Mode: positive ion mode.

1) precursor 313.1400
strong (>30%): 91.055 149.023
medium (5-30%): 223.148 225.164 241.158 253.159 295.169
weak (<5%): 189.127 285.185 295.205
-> Fragments with one fitting formula: 91.055 C7H7+. Ranked ion formulas (unconfirmed): C14H21N2O6+, score 0.12. Retention 34.0 min.

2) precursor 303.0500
strong (>30%): 285.039 [C15H9O6+ loss of H2O] 303.050 [precursor]
medium (5-30%): 196.120
weak (<5%): 194.941 195.117 197.123 241.236 242.126 266.125 286.043
-> Tentative composition C15H11O7+. Confidence 0.86. Retention 34.1 min.

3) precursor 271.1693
strong (>30%): 211.148 [C16H19+ loss of C2H4O2] 224.151 225.164 [C17H21+ loss of CH2O2] 271.169 [precursor]
medium (5-30%): 155.086 [C12H11+] 189.091 [C12H13O2+ loss of C6H10] 201.091 [C13H13O2+ loss of C5H10] 209.132 [C16H17+ loss of C2H6O2] 215.107 [C14H15O2+ loss of C4H8] 253.158
-> Likely formula C18H22O2 ([M+H]+, ion C18H23O2+). Confidence 0.82. Retention 34.1 min.

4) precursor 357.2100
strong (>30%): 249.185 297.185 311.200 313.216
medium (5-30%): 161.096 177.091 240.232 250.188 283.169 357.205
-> No confident match or formula. Retention 34.2 min.

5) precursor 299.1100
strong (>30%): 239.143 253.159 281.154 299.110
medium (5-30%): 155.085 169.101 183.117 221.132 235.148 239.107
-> Reads as calcium adduct ion (CaC12H23N2O2S+). Confidence 0.51. Retention 34.2 min.

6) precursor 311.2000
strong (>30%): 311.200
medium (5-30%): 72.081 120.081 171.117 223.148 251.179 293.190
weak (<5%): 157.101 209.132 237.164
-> Neutral losses: H2O to 293.190, C2H4O2 to 251.179. Fragments with one fitting formula: 171.117 C13H15+, 157.101 C12H13+, 120.081 C8H10N+, 72.081 C4H10N+. Retention 34.2 min.

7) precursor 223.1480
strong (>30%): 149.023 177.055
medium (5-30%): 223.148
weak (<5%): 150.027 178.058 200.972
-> Composition C17H19+; not identified further. Possibly formed in the source. Some main peaks are unassigned, so the spectrum may be mixed. Retention 34.3 min.

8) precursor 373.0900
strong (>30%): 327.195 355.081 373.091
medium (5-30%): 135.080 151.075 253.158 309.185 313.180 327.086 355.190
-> Neutral losses: H2O to 355.081, CH2O2 to 327.086. Fragments with one fitting formula: 135.080 C9H11O+. Retention 34.4 min.

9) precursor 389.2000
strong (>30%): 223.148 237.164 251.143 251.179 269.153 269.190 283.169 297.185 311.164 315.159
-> Ranked ion formulas (unconfirmed): C20H29N4O2S+, score 0.09. Retention 34.4 min.

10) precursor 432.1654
strong (>30%): 222.076 [C11H12NO4+] 396.144 [C22H22NO6+ loss of 2 H2O] 414.155 [C22H24NO7+ loss of H2O]
medium (5-30%): 98.985 187.096 [C9H15O4+] 220.060 [C11H10NO4+] 370.201 397.148 432.165 [precursor]
weak (<5%): 371.113 [C20H19O7+ loss of C2H7NO]
-> Likely formula C22H25NO8 ([M+H]+, ion C22H26NO8+). Confidence 0.85. Retention 34.5 min.

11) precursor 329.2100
strong (>30%): 98.985 269.153 [C18H21O2+ loss of C3H8O] 311.200 [C21H27O2+ loss of H2O] 329.211 [precursor]
medium (5-30%): 174.992 223.148 [C17H19+] 251.179 [C19H23+ loss of C2H6O3] 255.174 [C18H23O+ loss of C3H6O2] 283.169 [C19H23O2+ loss of C2H6O] 293.190 [C21H25O+ loss of 2 H2O]
-> Composition C21H29O3+; not identified further. Confidence 1.00. Retention 34.5 min.

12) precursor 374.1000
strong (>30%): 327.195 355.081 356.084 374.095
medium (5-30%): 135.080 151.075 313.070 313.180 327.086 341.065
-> Fragments with one fitting formula: 135.080 C9H11O+. Retention 34.6 min.

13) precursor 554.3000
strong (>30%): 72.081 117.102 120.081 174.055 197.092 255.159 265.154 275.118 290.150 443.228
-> Fragments with one fitting formula: 120.081 C8H10N+, 117.102 C5H13N2O+, 72.081 C4H10N+. Retention 34.7 min.

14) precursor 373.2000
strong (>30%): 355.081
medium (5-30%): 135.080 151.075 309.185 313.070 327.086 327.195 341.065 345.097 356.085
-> Neutral losses: CH2O2 to 327.195. Fragments with one fitting formula: 135.080 C9H11O+. Retention 34.7 min.

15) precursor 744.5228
strong (>30%): 270.145 [C12H20N3O4+] 288.155 [C12H22N3O5+] 299.233 [C16H31N2O3+] 316.260 [C16H34N3O3+] 439.364 440.348
medium (5-30%): 72.082 [C4H10N+] 202.217 [C12H28NO+] 298.249 [C16H32N3O2+] 727.496 [C36H67N6O9+ loss of NH3]
-> Likely formula C36H69N7O9 ([M+H]+, ion C36H70N7O9+). Confidence 0.90. Retention 34.8 min.

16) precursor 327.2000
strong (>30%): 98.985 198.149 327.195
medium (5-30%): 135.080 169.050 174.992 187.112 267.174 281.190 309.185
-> Fragments with one fitting formula: 135.080 C9H11O+. Retention 34.8 min.

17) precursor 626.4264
strong (>30%): 131.086 [C10H11+] 165.127 [C11H17O+] 191.143 [C13H19O+] 393.315
medium (5-30%): 147.117 [C11H15+] 149.132 [C11H17+] 173.133 [C13H17+] 215.179 [C16H23+] 269.190 [C19H25O+] 411.326
-> Likely formula C34H56O9 ([M+NH4]+, ion C34H60NO9+). Confidence 0.78. Retention 34.8 min.

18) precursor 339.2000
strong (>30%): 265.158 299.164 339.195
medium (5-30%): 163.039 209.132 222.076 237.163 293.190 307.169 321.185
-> Unknown. Retention 34.8 min.

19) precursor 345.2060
strong (>30%): 273.185 301.216 [C20H29O2+ loss of CO2] 327.232
medium (5-30%): 173.132 [C13H17+] 187.148 [C14H19+] 283.205 [C20H27O+ loss of CH2O3] 309.185 [C21H25O2+ loss of 2 H2O] 309.221 327.196 [C21H27O3+ loss of H2O] 345.206 [precursor]
-> Composition C21H29O4+; not identified further. Confidence 1.00. Retention 34.9 min.

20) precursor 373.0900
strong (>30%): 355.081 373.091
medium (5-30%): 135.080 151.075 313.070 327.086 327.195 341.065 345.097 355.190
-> Neutral losses: H2O to 355.081, CH4O to 341.065, CH2O2 to 327.086, C2H4O2 to 313.070. Fragments with one fitting formula: 135.080 C9H11O+. Ranked ion formulas (unconfirmed): C17H18NaO8+, score 0.48; C13H22ClO10+, score 0.12; C20H18FO4S+, score 0.11. Retention 34.9 min.

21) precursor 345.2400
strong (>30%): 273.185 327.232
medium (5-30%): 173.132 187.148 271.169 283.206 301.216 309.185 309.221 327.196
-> Ranked ion formulas (unconfirmed): C20H34NaO3+, score 0.34. Retention 34.9 min.

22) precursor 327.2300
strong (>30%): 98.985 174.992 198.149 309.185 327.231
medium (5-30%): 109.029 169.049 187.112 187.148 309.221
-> Neutral losses: H2O to 309.221. Fragments with one fitting formula: 109.029 C6H5O2+. Retention 34.9 min.

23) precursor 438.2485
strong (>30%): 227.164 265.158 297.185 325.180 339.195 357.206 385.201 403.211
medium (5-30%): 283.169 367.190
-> Likely formula C23H32O7 ([M+NH4]+, ion C23H36NO7+). Retention 35.0 min.

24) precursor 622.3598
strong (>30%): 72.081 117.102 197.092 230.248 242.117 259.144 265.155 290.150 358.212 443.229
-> Fragments with one fitting formula: 117.102 C5H13N2O+, 72.081 C4H10N+. Retention 35.0 min.

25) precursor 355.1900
strong (>30%): 103.076 [C5H11O2+] 135.080 [C9H11O+] 189.127 [C13H17O+] 249.185 291.174 [C21H23O+ loss of CH2O2 + H2O] 293.190 [C21H25O+ loss of CH2O3] 309.185 [C21H25O2+ loss of CH2O2] 311.200 [C21H27O2+ loss of CO2] 327.195 [C21H27O3+ loss of CO] 355.190 [precursor]
-> Composition C22H27O4+; not identified further. Confidence 0.99. Retention 35.0 min.

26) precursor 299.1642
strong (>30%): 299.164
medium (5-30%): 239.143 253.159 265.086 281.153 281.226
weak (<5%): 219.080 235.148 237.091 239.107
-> Neutral losses: H2O to 281.153, CH2O2 to 253.159, C2H4O2 to 239.143, CH2O2 + H2O to 235.148. Retention 35.0 min.

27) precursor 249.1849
strong (>30%): 161.096 [C11H13O+ loss of C5H12O]
medium (5-30%): 118.078 [C9H10+•] 150.067 [C9H10O2+•] 160.125 [C12H16+•] 176.119 [C12H16O+•] 249.185 [precursor]
weak (<5%): 133.101 162.099 230.089
-> Likely formula C16H24O2 ([M+H]+, ion C16H25O2+). Confidence 0.77. Retention 35.0 min.

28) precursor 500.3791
strong (>30%): 59.050 [C3H7O+] 117.091 [C6H13O2+] 175.133 [C9H19O3+]
medium (5-30%): 115.076 [C6H11O2+] 233.175 [C12H25O4+] 396.144 414.155
weak (<5%): 57.034 99.081 101.096
-> Likely PPG (8), CC(O)COC(C)COC(C)COC(C)COC(C)COC(C)COC(C)COC(C)CO (C24H50O9, [M+NH4]+). Likely class: Organooxygen compounds. Confidence 0.71. Retention 35.0 min.
Ranked candidates for C24H50O9 [M+NH4]+: PPG (8), CC(O)COC(C)COC(C)COC(C)COC(C)COC(C)COC(C)COC(C)CO (0.71); CC(O)COC(C)COC(C)COC(C)COCC(C)OCC(C)OCC(C)OCC(C)O (0.06); none of these (0.23)

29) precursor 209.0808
strong (>30%): 209.081 [precursor]
medium (5-30%): 153.018 [C7H5O4+ loss of C4H8] 167.034 [C8H7O4+ loss of C3H6] 171.029 191.070 [C11H11O3+ loss of H2O]
weak (<5%): 125.023 [C6H5O3+ loss of C5H8O] 135.080 [C9H11O+ loss of C2H2O3] 163.075 [C10H11O2+ loss of CH2O2] 181.086 [C10H13O3+ loss of CO] 191.143
-> Likely formula C11H12O4 ([M+H]+, ion C11H13O4+). Confidence 0.80. Retention 35.1 min.

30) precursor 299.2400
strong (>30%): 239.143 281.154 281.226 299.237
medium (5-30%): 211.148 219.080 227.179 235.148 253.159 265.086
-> Unassigned. Retention 35.1 min.

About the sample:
Organism: Aspergillus nidulans
Mass spectrometer: Q Exactive
Preparation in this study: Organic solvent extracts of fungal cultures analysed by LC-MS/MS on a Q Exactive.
Sample: strain: FGSC A4; genotype: wild type; extract: organic solvent extract
Study: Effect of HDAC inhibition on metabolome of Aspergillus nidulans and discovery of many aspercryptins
